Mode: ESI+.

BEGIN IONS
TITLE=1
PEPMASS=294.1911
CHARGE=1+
241.1434 100 C13H21O4+ (loss of 2 H2O + NH3)
259.1541 100 C13H23O5+ (loss of H2O + NH3)
203.1278 67 C10H19O4+ (loss of C3H9NO2)
139.1118 54 C9H15O+ (loss of C4H13NO5)
121.1014 35 C9H13+ (loss of C4H15NO6)
185.1172 21 C10H17O3+ (loss of C3H11NO3)
260.1574 19
81.0705 18 C6H9+
95.0860 17 C7H11+ (loss of C6H17NO6)
93.0704 17 C7H9+
242.1469 16
107.0859 16 C8H11+ (loss of C5H17NO6)
123.0807 13 C8H11O+ (loss of C5H17NO5)
99.0445 13 C5H7O2+ (loss of C8H21NO4)
END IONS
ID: Likely the lipid MG 10:1;O2 (C13H24O6, [M+NH4]+). Confidence 0.75. Retention 193 s.

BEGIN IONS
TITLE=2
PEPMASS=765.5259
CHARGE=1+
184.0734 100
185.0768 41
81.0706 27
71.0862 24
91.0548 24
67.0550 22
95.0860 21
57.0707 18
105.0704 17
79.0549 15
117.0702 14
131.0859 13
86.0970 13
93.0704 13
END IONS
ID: Tentative composition C43H75NO8P+. Retention 403 s.

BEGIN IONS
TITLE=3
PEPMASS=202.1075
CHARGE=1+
125.0599 100 C7H9O2+ (loss of C2H7NO2)
185.0807 46 C9H13O4+ (loss of NH3)
132.9696 33
167.0702 26 C9H11O3+ (loss of H2O + NH3)
139.0754 13 C8H11O2+ (loss of CH5NO2)
109.0652 13 C7H9O+ (loss of C2H7NO3)
160.9644 12
111.0444 12 C6H7O2+ (loss of C3H9NO2)
128.9509 11
179.9902 9
121.0651 9 C8H9O+ (loss of CH7NO3)
169.0858 9
116.9748 9
60.0452 8
END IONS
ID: C9H16NO4+; most likely C9H12O4 as [M+NH4]+. No structure assigned. Confidence 0.87. Retention 63 s.
Chance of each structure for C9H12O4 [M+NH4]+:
  CC1(C2CCC(=O)O2)CCC(=O)O1 (in silico) (0.11)
  other (0.89)

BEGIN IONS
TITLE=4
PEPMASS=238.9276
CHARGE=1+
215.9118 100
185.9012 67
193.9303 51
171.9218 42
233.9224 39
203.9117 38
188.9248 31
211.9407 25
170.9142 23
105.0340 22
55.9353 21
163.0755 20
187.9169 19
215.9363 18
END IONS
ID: Reads as inorganic or metal-containing ion. Confidence 0.80. Retention 539 s.

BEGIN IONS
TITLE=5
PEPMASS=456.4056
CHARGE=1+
85.0290 100 C4H5O2+
456.4040 32 precursor
90.9772 12
60.0816 9 C3H10N+
91.8866 6
86.0324 6
196.9863 6
188.9288 6
215.9213 5
378.4552 5
91.8891 5
106.0767 5
176.1700 5
112.9391 5
END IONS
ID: Composition C27H54NO4+; not identified further. A better scan would help confirm this. Confidence 0.98. Retention 386 s.

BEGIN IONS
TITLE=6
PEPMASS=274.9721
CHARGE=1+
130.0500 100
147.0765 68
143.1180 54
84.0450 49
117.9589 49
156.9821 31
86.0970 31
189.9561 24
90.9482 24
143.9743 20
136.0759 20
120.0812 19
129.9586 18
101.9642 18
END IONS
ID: Probably not a sample metabolite as such: iron adduct ion, FeC7H9NO7+. Confidence 0.78. Retention 25 s.

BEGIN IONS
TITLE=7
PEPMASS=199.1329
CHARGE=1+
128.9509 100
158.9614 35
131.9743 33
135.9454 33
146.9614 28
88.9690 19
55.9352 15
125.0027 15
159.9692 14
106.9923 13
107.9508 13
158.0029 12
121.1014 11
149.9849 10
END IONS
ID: Tentative composition C11H19O3+. A better scan would help confirm this. Much of the strong signal is not assigned to this ion. Retention 187 s.

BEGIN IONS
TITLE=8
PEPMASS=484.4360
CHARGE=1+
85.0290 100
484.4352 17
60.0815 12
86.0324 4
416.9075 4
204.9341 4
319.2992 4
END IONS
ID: By mass alone: 85.0290 C4H5O2+. Tentative formulas, best first: C29H58NO4+ 0.31. Retention 414 s.

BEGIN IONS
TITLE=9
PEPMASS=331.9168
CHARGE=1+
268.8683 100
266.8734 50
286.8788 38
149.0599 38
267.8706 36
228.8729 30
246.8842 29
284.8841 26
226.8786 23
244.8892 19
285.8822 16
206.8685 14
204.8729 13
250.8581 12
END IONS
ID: Reads as inorganic or metal-containing ion. Confidence 0.80. Retention 506 s.

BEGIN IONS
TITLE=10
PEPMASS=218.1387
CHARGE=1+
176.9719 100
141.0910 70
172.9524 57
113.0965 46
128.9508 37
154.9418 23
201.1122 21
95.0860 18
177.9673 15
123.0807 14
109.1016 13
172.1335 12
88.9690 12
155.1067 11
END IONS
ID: C10H20NO4+; most likely C10H16O4 as [M+NH4]+. No structure assigned. Much of the strong signal is not assigned to this ion. Retention 198 s.

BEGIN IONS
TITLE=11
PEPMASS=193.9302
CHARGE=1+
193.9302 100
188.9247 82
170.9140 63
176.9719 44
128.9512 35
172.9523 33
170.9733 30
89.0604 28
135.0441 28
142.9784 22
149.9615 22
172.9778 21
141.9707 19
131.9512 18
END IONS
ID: Reads as inorganic or metal-containing ion. Confidence 0.65. Retention 596 s.

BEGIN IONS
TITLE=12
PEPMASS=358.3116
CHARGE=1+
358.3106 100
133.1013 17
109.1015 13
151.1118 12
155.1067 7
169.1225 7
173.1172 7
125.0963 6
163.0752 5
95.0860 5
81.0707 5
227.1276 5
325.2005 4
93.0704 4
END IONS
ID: By mass alone: 155.1067 C9H15O2+, 151.1118 C10H15O+, 133.1013 C10H13+, 125.0963 C8H13O+, 109.1015 C8H13+, 95.0860 C7H11+, 93.0704 C7H9+. Tentative formulas, best first: C24H40NO+ 0.28. Retention 299 s.

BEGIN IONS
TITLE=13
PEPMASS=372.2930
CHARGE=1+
372.2931 100 precursor
90.9772 60
81.0705 26 C6H9+
95.0861 24 C7H11+
268.3001 22 C18H38N+ (loss of C3H4O2S)
83.0861 15 C6H11+
87.0269 14 C4H7S+
97.1016 12 C7H13+
326.2874 12
69.0706 11 C5H9+
269.3033 10
57.0707 9 C4H9+
320.1633 8
109.1016 7 C8H13+
END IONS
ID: C21H42NO2S+; most likely C21H41NO2S as [M+H]+. No structure assigned. Confidence 0.81. Retention 415 s.
Chance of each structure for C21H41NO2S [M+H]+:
  CCCCCCCCCCCCCCCCCC1NC(C(=O)O)CS1 (in silico) (0.18)
  2-(octadec-9-enylamino)-3-sulfanylpropanoic acid, CCCCCCCCC=CCCCCCCCCNC(CS)C(=O)O (0.05)
  other (0.77)

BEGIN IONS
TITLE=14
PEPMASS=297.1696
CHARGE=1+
163.0754 100 C10H11O2+ (loss of C6H14O3)
105.0339 52 C7H5O+ (loss of C9H20O4)
59.0500 34 C3H7O+
81.0705 19 C6H9+
95.0861 17 C7H11+
232.9233 16
121.1014 16 C9H13+ (loss of C7H12O5)
164.0787 13
93.0704 12 C7H9+
57.0707 12 C4H9+
69.0706 11 C5H9+
109.1017 10 C8H13+ (loss of C8H12O5)
71.0498 10 C4H7O+
147.1170 10 C11H15+ (loss of C5H10O5)
END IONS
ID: C16H25O5+; most likely C16H24O5 as [M+H]+. No structure assigned. Confidence 0.89. Retention 254 s.
Chance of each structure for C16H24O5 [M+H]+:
  CC(CO)OCC(C)OCC(C)OC(=O)c1ccccc1 (0.18)
  2-[2-(2-hydroxypropoxy)propoxy]propyl benzoate, CC(O)COC(C)COC(C)COC(=O)c1ccccc1 (0.05)
  other (0.77)

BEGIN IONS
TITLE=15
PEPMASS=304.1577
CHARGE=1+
148.0604 100 C5H10NO4+ (loss of C9H16S)
130.0500 55 C5H8NO3+ (loss of C9H18OS)
304.1576 47 precursor
88.0399 47 C3H6NO2+
84.0450 28 C4H6NO+
90.9771 25
241.1797 25 C14H25O3+ (loss of HNOS)
102.0553 23 C4H8NO2+
286.1469 21 C14H24NO3S+ (loss of H2O)
95.0860 21 C7H11+
223.1692 17 C14H23O2+ (loss of H3NO2S)
253.8810 16
240.1414 14 C13H22NOS+ (loss of CH2O2 + H2O)
85.0654 13 C5H9O+
END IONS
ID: Tentative composition C14H26NO4S+. Confidence 0.70. Retention 194 s.

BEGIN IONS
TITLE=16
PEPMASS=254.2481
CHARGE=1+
254.2478 100 precursor
69.0706 40 C5H9+ (loss of C11H23NO)
212.2370 33 C14H30N+ (loss of C2H2O)
57.0707 26 C4H9+ (loss of C12H23NO)
191.1429 25
60.0452 23 C2H6NO+ (loss of C14H26)
111.1171 21 C8H15+ (loss of C8H17NO)
83.0861 20 C6H11+ (loss of C10H21NO)
237.1485 17
55.0551 12 C4H7+ (loss of C12H25NO)
97.1016 12 C7H13+ (loss of C9H19NO)
163.0753 12
121.1013 9 C9H13+ (loss of C7H19NO)
123.0808 9 C8H11O+ (loss of C8H21N)
END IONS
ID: C16H32NO+; most likely C16H31NO as [M+H]+. No structure assigned. Confidence 0.84. Retention 259 s.
Chance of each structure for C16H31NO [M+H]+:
  N-[(Z)-tetradec-9-enyl]acetamide, CCCCC=CCCCCCCCCNC(C)=O (0.14)
  other (0.86)

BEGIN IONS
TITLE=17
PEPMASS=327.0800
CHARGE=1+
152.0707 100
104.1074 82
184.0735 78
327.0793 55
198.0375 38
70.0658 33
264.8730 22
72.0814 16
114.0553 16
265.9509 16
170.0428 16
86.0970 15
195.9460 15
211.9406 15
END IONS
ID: Mass differences fit C5H7NO3 to 198.0375. By mass alone: 114.0553 C5H8NO2+, 104.1074 C5H14NO+, 86.0970 C5H12N+, 72.0814 C4H10N+. Tentative formulas, best first: C11H16N2NaO8+ 0.42. Retention 26 s.

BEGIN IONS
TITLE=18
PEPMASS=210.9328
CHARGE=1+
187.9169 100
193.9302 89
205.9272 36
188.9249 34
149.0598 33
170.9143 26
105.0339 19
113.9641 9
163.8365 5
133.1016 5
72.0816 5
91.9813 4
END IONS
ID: Reads as inorganic or metal-containing ion. Confidence 0.80. Retention 96 s.

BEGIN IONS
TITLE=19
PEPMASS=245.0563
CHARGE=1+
132.0769 100
245.0562 95 precursor
156.0090 91 C4H7NNaO2S+ (loss of C3H7NO2)
113.0349 45 C4H5N2O2+ (loss of C3H9NaO2S)
70.0658 34 C4H8N+ (loss of C3H6NNaO4S)
98.9846 21
112.0509 16
90.0555 15 C3H8NO2+ (loss of C4H6NNaO2S)
130.0500 11 C5H8NO3+ (loss of C2H6NNaOS)
97.0401 10 C4H5N2O+ (loss of C3H9NaO3S)
200.0353 10 C6H11NNaO3S+ (loss of CH3NO)
173.0210 10
229.0322 8
182.0246 7 C6H9NNaO2S+ (loss of CH5NO2)
END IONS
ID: Tentative composition C7H14N2NaO4S+. Another ion of the same compound would help confirm this. Confidence 0.78. Retention 16 s.

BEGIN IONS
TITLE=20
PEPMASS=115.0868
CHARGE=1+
98.0969 100
72.0815 72 C4H10N+ (loss of HNCO)
70.0659 60 C4H8N+ (loss of CH3NO)
97.0765 60 C5H9N2+ (loss of H2O)
73.0768 50 C3H9N2+ (loss of C2H2O)
56.0503 30 C3H6N+ (loss of C2H5NO)
115.0869 26 precursor
75.0110 19
74.0607 15 C3H8NO+ (loss of C2H3N)
59.0374 14
58.0660 14 C3H8N+ (loss of C2H3NO)
59.0612 13 C2H7N2+ (loss of C3H4O)
98.0605 11 C5H8NO+ (loss of NH3)
81.0705 10
END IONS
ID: C5H11N2O+; most likely C5H10N2O as [M+H]+. No structure assigned. Confidence 0.90. Retention 467 s.

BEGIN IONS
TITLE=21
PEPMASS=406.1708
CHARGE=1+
85.0290 100 C4H5O2+
145.0494 56 C6H9O4+
97.0289 53 C5H5O2+
73.0292 34 C3H5O2+
115.0392 31 C5H7O3+
133.0496 29 C5H9O4+
127.0391 26 C6H7O3+
57.0343 22 C3H5O+
69.0342 20 C4H5O+
150.0762 14 C5H12NO4+
61.0292 8 C2H5O2+
146.0529 8
87.0445 7 C4H7O2+
55.0187 7 C3H3O+
END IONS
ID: [M+NH4]+ of C17H24O10; a weak lead is OC1COC(OCC2OC(Oc3ccccc3)C(O)C(O)C2O)C(O)C1O or something close to it. Confidence 0.52. Retention 88 s.
Chance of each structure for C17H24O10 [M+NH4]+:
  OC1COC(OCC2OC(Oc3ccccc3)C(O)C(O)C2O)C(O)C1O (0.43)
  OCC1OC(OCC2OC(Oc3ccccc3)C(O)C(O)C2O)C(O)C1O (0.22)
  OCC1(O)COC(OCC2OC(Oc3ccccc3)C(O)C(O)C2O)C1O (0.04)
  other (0.31)

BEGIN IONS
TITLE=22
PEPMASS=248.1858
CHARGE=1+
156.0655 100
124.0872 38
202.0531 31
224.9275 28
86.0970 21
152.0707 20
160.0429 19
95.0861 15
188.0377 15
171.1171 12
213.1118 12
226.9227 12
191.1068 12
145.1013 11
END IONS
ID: Tentative composition C12H26NO4+. Another ion of the same compound would help confirm this. Much of the strong signal is not assigned to this ion. Retention 152 s.

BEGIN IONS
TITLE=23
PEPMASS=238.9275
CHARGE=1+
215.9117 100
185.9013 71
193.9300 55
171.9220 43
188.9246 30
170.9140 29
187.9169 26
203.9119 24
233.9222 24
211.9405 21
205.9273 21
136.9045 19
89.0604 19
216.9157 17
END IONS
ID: Reads as inorganic or metal-containing ion. Confidence 0.80. Retention 92 s.

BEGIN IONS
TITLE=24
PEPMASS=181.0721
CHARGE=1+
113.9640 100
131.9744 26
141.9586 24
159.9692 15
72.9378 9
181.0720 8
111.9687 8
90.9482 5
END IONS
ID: Composition C7H9N4O2+; not identified further. Much of the strong signal is not assigned to this ion. Retention 63 s.

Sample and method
Sample origin: Homo sapiens
Acquired on: Q Exactive
Study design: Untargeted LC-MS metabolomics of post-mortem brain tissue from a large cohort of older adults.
This injection: material: brain tissue
Data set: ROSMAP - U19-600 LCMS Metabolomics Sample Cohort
